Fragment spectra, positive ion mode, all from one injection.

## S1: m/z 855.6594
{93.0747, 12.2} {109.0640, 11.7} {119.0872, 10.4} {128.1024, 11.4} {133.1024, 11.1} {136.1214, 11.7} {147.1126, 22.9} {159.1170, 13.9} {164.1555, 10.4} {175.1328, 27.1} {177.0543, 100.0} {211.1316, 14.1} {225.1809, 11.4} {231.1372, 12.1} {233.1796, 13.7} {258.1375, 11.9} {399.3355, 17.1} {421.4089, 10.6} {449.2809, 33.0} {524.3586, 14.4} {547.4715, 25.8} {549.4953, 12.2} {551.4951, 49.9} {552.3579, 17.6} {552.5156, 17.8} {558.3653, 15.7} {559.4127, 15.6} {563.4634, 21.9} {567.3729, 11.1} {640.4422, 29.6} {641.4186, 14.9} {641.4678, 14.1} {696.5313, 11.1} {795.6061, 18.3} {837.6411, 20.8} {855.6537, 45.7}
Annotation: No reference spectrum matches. No formula scored well. tR 1122 s.

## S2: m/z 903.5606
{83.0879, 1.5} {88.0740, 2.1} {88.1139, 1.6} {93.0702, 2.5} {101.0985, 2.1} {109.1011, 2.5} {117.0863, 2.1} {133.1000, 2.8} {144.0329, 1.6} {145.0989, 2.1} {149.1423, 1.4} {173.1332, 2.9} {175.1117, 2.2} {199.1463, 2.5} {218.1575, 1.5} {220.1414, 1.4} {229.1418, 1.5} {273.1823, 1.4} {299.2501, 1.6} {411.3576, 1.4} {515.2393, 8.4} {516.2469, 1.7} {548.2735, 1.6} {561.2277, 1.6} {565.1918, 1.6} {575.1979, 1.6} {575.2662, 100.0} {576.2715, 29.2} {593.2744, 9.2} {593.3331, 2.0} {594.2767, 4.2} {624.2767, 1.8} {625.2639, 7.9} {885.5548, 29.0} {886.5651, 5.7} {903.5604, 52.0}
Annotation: Ion formula probably C55H75N4O7+. Class: Tetrapyrroles and derivatives. tR 1106 s.

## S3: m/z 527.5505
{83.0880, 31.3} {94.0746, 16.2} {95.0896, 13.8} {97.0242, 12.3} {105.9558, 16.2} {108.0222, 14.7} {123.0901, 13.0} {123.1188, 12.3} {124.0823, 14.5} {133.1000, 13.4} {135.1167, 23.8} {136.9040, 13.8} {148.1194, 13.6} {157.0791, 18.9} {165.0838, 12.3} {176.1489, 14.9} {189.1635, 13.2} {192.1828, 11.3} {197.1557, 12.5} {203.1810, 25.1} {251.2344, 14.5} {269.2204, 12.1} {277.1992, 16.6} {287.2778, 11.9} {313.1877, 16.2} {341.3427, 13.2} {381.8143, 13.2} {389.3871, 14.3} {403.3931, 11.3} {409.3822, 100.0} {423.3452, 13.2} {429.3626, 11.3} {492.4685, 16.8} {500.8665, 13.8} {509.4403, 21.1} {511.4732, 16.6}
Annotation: Ion formula probably C33H71N2O2+. This ion alone may not settle the call. Some main peaks are unassigned, so the spectrum may be mixed. tR 1140 s.

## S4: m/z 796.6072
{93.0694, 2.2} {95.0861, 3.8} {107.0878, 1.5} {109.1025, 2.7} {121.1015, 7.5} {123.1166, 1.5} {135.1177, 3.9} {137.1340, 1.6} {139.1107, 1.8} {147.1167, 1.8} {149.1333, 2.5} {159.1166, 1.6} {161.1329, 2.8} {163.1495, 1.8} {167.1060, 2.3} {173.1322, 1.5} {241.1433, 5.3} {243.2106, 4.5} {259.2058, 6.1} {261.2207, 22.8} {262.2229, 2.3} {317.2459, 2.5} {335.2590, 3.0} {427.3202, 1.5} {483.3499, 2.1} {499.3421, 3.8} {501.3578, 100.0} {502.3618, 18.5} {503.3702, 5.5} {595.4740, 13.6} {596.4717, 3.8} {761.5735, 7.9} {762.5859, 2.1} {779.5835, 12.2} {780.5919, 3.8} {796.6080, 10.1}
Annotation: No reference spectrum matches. No formula scored well. Neutral losses: NH3 to 779.5835. tR 1133 s.

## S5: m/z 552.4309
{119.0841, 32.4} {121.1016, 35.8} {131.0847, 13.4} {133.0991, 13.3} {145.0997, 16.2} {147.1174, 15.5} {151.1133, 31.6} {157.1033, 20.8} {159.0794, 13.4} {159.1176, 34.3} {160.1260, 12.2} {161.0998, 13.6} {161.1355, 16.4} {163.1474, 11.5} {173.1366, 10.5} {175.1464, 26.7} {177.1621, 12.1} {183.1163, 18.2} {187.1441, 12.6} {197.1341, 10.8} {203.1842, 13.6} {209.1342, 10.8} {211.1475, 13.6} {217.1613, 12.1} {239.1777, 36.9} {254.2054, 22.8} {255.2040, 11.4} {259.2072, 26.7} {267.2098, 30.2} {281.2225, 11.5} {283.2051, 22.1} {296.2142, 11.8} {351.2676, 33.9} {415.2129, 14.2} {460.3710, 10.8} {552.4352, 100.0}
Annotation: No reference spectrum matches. No formula scored well. tR 1140 s.

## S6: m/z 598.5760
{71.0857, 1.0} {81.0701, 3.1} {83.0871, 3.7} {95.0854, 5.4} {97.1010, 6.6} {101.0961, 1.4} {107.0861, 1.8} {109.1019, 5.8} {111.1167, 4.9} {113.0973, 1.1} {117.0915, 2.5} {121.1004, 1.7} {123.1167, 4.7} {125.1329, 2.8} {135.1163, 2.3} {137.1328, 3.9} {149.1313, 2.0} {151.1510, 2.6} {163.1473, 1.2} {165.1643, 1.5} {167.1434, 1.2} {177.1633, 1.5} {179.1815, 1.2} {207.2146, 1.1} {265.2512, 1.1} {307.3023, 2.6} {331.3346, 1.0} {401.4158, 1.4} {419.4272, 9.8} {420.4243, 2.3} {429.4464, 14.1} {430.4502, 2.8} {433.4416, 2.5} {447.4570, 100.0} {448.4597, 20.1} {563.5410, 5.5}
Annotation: Ion formula probably C37H76NO4+. Some main peaks are unassigned, so the spectrum may be mixed. tR 1124 s.

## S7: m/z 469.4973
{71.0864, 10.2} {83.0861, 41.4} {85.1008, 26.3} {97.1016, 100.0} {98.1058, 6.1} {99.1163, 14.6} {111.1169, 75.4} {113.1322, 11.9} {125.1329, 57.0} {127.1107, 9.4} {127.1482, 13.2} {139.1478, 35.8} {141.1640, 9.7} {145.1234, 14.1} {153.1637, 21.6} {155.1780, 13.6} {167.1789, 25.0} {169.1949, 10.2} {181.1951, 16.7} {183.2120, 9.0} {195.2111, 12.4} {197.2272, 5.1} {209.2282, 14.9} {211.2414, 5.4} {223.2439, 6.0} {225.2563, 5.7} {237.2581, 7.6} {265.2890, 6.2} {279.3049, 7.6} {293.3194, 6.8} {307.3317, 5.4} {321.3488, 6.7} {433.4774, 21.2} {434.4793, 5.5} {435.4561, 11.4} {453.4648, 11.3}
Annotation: Ion C31H65O2+, likely [M+H]+ of C31H64O2; structure open. Class: Fatty Acyls. tR 1138 s.

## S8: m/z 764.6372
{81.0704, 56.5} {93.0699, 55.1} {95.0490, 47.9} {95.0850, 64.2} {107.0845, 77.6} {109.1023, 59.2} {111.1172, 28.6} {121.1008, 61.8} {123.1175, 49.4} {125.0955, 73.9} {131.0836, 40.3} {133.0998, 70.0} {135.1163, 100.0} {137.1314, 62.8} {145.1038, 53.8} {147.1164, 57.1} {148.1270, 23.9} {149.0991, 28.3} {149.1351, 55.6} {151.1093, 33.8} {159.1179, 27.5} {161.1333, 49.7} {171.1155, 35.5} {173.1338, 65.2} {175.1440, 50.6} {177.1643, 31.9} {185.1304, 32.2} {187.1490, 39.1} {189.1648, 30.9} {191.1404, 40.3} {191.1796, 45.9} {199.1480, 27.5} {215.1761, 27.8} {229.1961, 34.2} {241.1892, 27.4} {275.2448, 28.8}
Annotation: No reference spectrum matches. No formula scored well. By mass alone: 95.0850 C7H11+, 93.0699 C7H9+, 81.0704 C6H9+. tR 1118 s.

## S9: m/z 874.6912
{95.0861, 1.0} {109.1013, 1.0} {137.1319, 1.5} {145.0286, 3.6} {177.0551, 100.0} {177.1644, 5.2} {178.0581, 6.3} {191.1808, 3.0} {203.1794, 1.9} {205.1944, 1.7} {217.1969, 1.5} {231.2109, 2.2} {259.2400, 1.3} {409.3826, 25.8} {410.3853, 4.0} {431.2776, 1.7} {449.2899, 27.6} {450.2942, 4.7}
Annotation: Fragment formulas: 449.2899 C26H41O6+, 409.3826 C30H49+, 177.1644 C13H21+, 177.0551 C10H9O3+. Ion C56H92NO6+, likely [M+NH4]+ of C56H88O6; structure open. tR 1110 s.

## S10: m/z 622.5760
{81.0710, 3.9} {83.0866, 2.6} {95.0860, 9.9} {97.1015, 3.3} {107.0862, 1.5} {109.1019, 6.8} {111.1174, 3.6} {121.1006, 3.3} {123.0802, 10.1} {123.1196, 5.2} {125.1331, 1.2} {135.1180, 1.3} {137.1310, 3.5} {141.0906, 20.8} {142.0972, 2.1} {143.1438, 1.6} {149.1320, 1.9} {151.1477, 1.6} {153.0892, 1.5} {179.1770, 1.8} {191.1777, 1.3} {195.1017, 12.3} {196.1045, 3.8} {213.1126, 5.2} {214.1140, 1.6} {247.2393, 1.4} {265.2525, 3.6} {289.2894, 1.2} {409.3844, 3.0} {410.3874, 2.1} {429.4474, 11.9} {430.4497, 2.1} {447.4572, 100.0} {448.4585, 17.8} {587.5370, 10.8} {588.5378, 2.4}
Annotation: Assigned ions: 587.5370 C39H71O3+, 447.4572 C31H59O+, 195.1017 C11H15O3+, 141.0906 C8H13O2+, 123.0802 C8H11O+, 95.0860 C7H11+. Ion C39H76NO4+, likely [M+NH4]+ of C39H72O4; structure open. tR 1143 s.

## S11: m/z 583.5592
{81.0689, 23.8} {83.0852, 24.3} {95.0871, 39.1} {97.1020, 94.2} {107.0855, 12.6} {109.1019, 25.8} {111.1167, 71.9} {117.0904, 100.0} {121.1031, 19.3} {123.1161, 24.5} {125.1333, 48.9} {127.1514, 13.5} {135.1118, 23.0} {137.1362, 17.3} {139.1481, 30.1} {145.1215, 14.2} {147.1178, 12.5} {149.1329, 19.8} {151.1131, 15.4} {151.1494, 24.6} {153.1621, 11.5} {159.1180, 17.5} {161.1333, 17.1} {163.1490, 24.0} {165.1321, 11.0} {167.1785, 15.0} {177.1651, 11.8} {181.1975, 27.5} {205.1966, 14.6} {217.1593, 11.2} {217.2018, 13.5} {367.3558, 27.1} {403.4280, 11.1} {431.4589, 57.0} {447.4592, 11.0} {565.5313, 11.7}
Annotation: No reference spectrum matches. No formula scored well. By mass alone: 139.1481 C10H19+, 111.1167 C8H15+, 83.0852 C6H11+. tR 1137 s.

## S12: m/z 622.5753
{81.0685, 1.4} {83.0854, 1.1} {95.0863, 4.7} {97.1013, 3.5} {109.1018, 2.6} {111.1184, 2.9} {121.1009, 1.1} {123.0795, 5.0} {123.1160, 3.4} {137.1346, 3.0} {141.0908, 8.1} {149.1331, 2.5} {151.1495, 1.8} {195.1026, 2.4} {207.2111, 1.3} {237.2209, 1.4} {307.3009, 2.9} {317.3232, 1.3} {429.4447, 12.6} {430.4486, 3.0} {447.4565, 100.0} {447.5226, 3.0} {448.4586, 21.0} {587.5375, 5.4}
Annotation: Main product ions: 587.5375 C39H71O3+, 447.4565 C31H59O+, 429.4447 C31H57+, 141.0908 C8H13O2+, 123.0795 C8H11O+, 95.0863 C7H11+. Ion C39H76NO4+, likely [M+NH4]+ of C39H72O4; structure open. tR 1106 s.

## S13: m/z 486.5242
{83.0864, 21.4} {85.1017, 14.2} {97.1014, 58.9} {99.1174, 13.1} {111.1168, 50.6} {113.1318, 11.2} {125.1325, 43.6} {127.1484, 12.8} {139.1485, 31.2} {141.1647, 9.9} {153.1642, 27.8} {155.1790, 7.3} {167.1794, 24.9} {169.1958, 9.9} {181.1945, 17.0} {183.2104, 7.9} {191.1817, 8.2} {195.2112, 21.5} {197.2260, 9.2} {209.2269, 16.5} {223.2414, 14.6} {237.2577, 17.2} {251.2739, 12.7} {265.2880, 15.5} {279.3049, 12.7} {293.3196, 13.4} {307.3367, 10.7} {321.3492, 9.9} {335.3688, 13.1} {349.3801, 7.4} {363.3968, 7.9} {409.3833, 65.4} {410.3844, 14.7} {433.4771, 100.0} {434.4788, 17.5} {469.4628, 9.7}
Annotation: Ion C31H68NO2+, likely [M+NH4]+ of C31H64O2; structure open. tR 1141 s.

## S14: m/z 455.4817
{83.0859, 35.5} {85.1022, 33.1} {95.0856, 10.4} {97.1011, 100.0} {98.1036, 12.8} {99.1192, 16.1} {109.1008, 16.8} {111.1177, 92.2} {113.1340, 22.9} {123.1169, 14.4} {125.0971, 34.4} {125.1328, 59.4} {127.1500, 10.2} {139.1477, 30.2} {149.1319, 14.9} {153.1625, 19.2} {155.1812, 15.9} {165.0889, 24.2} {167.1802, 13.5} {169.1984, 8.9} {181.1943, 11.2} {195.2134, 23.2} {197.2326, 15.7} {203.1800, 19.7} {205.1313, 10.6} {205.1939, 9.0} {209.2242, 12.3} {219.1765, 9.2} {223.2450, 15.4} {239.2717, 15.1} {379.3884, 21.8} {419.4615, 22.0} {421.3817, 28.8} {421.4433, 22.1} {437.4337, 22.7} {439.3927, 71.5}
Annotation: Ion formula probably C30H63O2+. tR 1104 s.

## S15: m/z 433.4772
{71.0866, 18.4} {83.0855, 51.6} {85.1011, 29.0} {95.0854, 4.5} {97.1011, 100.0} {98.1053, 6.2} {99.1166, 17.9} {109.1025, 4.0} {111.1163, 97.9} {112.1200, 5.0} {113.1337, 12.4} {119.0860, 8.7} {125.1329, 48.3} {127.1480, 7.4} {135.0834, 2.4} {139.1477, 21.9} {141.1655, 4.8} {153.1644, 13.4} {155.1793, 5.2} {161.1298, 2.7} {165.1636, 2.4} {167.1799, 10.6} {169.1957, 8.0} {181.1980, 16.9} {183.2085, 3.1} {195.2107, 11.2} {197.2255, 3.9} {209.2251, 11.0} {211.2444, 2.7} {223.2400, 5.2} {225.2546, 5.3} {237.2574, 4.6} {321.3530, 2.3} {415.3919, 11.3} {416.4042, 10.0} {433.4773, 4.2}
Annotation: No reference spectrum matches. Candidate ion formulas, none certain: C31H61+ 0.70. If C31H61+: fragment formulas: 125.1329 C9H17+, 111.1163 C8H15+, 97.1011 C7H13+, 83.0855 C6H11+. tR 1138 s.

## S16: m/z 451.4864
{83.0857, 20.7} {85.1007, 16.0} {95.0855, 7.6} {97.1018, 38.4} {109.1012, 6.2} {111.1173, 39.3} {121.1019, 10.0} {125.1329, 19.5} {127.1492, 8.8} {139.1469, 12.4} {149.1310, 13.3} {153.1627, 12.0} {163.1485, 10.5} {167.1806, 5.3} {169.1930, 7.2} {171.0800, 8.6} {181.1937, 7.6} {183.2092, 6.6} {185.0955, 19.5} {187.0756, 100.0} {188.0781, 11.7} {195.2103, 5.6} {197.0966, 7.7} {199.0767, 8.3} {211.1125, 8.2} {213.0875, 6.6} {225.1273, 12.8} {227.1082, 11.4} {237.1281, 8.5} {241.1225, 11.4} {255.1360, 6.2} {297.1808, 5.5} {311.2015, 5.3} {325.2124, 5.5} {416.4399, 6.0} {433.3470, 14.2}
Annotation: Ion formula probably C31H63O+. This ion alone may not settle the call. tR 1139 s.

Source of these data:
Source given for the study: eudicotyledons
MS platform: Maxis II q-TOF
Preparation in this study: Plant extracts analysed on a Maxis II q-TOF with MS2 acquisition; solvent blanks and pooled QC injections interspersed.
Dataset: Various plant parts
MassIVE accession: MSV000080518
